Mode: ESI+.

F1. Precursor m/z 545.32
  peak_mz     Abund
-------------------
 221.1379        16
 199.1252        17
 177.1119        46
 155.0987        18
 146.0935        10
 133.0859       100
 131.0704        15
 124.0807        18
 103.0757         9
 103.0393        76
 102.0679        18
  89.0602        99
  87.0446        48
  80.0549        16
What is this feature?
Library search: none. No formula scored well. Low-mass fragments fit 103.0757 C5H11O2+, 103.0393 C4H7O3+, 89.0602 C4H9O2+, 87.0446 C4H7O2+. Observed at 4.0 min.

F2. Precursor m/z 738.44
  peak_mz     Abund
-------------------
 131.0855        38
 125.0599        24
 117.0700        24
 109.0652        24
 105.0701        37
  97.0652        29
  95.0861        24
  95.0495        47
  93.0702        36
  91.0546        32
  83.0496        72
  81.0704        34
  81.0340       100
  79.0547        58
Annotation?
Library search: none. No formula scored well. Low-mass fragments fit 131.0855 C10H11+, 117.0700 C9H9+, 109.0652 C7H9O+, 105.0701 C8H9+, 97.0652 C6H9O+, 95.0861 C7H11+, 95.0495 C6H7O+, 93.0702 C7H9+, 91.0546 C7H7+, 83.0496 C5H7O+, 81.0704 C6H9+, 81.0340 C5H5O+, 79.0547 C6H7+. Observed at 4.0 min.

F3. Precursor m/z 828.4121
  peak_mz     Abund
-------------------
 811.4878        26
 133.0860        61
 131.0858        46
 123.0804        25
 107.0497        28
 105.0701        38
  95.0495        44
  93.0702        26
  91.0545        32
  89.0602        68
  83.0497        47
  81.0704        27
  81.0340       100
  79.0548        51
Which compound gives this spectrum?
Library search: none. No formula scored well. Low-mass fragments fit 131.0858 C10H11+, 107.0497 C7H7O+, 105.0701 C8H9+, 95.0495 C6H7O+, 93.0702 C7H9+, 91.0545 C7H7+, 89.0602 C4H9O2+, 83.0497 C5H7O+, 81.0704 C6H9+, 81.0340 C5H5O+, 79.0548 C6H7+. Observed at 4.0 min.

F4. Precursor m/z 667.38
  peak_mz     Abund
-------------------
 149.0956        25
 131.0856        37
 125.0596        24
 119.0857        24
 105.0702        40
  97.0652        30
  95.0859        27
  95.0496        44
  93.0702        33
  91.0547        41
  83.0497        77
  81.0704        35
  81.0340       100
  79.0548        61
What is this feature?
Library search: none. No formula scored well. Low-mass fragments fit 131.0856 C10H11+, 119.0857 C9H11+, 105.0702 C8H9+, 97.0652 C6H9O+, 95.0859 C7H11+, 95.0496 C6H7O+, 93.0702 C7H9+, 91.0547 C7H7+, 83.0497 C5H7O+, 81.0704 C6H9+, 81.0340 C5H5O+, 79.0548 C6H7+. Observed at 4.0 min.

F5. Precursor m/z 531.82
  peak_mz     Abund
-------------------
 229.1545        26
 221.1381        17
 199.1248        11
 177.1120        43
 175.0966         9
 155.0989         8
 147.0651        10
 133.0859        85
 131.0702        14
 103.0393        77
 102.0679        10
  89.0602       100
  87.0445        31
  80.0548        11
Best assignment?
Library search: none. No formula scored well. Low-mass fragments fit 103.0393 C4H7O3+, 89.0602 C4H9O2+, 87.0445 C4H7O2+. Observed at 4.0 min.

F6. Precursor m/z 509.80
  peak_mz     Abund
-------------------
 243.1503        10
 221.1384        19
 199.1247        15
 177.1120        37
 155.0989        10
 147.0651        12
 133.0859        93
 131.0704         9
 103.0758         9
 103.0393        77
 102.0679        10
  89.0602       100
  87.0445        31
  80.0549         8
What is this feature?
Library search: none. No formula scored well. Low-mass fragments fit 103.0758 C5H11O2+, 103.0393 C4H7O3+, 89.0602 C4H9O2+, 87.0445 C4H7O2+. Observed at 3.9 min.

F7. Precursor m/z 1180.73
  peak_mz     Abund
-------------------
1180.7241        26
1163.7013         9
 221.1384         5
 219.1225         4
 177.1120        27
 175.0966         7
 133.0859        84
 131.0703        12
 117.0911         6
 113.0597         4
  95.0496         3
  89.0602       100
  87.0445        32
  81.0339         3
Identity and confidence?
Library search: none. No formula scored well. Low-mass fragments fit 89.0602 C4H9O2+, 87.0445 C4H7O2+. Observed at 4.0 min.

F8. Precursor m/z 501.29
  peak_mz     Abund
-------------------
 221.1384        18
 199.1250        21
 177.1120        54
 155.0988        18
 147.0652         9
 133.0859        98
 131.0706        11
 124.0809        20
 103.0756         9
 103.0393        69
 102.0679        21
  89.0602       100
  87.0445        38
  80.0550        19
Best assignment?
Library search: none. No formula scored well. Low-mass fragments fit 131.0706 C6H11O3+, 103.0756 C5H11O2+, 103.0393 C4H7O3+, 89.0602 C4H9O2+, 87.0445 C4H7O2+. Observed at 3.9 min.

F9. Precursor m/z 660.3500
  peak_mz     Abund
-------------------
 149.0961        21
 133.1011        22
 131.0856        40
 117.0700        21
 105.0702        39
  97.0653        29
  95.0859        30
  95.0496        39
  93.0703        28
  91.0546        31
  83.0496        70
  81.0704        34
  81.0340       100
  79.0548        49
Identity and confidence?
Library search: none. No formula scored well. Low-mass fragments fit 131.0856 C10H11+, 117.0700 C9H9+, 105.0702 C8H9+, 97.0653 C6H9O+, 95.0859 C7H11+, 95.0496 C6H7O+, 93.0703 C7H9+, 91.0546 C7H7+, 83.0496 C5H7O+, 81.0704 C6H9+, 81.0340 C5H5O+, 79.0548 C6H7+. Observed at 4.0 min.

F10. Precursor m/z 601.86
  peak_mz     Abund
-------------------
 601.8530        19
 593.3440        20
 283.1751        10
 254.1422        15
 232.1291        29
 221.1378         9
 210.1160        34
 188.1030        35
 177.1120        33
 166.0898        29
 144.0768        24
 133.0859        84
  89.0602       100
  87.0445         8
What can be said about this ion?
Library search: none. No formula scored well. Low-mass fragments fit 89.0602 C4H9O2+, 87.0445 C4H7O2+. Observed at 4.0 min.

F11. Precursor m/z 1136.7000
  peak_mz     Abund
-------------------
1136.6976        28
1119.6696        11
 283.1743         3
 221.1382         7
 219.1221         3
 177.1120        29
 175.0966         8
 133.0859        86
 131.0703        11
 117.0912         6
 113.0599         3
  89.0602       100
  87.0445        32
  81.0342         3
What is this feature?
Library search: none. No formula scored well. Low-mass fragments fit 89.0602 C4H9O2+, 87.0445 C4H7O2+. Observed at 4.0 min.

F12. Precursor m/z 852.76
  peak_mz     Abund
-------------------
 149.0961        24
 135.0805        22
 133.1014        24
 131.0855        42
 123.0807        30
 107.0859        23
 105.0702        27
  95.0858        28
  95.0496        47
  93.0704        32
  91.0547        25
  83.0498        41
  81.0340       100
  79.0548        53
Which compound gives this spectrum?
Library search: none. No formula scored well. Low-mass fragments fit 131.0855 C10H11+, 123.0807 C8H11O+, 107.0859 C8H11+, 105.0702 C8H9+, 95.0858 C7H11+, 95.0496 C6H7O+, 93.0704 C7H9+, 91.0547 C7H7+, 83.0498 C5H7O+, 81.0340 C5H5O+, 79.0548 C6H7+. Observed at 3.9 min.

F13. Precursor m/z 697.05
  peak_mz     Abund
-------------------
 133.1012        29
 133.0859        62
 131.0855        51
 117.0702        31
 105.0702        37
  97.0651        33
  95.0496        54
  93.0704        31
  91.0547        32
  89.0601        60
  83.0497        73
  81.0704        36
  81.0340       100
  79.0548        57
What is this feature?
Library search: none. No formula scored well. Low-mass fragments fit 131.0855 C10H11+, 117.0702 C9H9+, 105.0702 C8H9+, 97.0651 C6H9O+, 95.0496 C6H7O+, 93.0704 C7H9+, 91.0547 C7H7+, 89.0601 C4H9O2+, 83.0497 C5H7O+, 81.0704 C6H9+, 81.0340 C5H5O+, 79.0548 C6H7+. Observed at 4.0 min.

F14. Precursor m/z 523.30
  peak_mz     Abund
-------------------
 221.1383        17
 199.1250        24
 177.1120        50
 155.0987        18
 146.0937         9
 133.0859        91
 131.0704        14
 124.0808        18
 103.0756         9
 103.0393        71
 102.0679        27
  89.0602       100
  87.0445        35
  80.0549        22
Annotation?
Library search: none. No formula scored well. Low-mass fragments fit 103.0756 C5H11O2+, 103.0393 C4H7O3+, 89.0602 C4H9O2+, 87.0445 C4H7O2+. Observed at 4.0 min.

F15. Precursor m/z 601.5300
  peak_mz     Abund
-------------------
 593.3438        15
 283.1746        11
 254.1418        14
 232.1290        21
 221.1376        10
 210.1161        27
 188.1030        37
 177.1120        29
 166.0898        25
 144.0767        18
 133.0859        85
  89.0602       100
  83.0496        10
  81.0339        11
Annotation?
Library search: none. No formula scored well. Low-mass fragments fit 89.0602 C4H9O2+, 83.0496 C5H7O+, 81.0339 C5H5O+. Observed at 4.0 min.

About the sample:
Organism or sample type: Homo sapiens
MS platform: Q Exactive
Sample: material: feces; method: Q Exactive
Title: AMG SeedGrant
